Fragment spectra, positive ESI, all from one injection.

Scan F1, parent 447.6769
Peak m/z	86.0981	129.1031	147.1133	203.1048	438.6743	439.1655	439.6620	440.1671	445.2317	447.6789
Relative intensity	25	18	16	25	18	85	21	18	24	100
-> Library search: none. No confident formula. By mass alone: 147.1133 C6H15N2O2+, 129.1031 C6H13N2O+. RT 1.8 min.

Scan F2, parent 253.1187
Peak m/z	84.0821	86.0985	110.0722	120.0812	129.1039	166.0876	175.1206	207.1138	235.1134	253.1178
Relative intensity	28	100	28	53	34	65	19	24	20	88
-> Ion formula C12H17N2O4+; adduct and structure open. This scan alone may not settle the call. RT 1.8 min.

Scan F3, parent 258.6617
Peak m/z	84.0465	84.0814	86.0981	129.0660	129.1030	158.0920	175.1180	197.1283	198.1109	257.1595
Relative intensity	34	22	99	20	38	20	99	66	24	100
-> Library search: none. No confident formula. RT 1.8 min.

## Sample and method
Organism: Mus musculus
MS platform: maXis
Preparation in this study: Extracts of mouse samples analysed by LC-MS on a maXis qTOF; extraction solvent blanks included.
Sample: genotype: wild type; model: MUP-uPA
Project: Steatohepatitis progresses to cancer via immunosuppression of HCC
Tags: HCC, NAFLD, NASH
Accession: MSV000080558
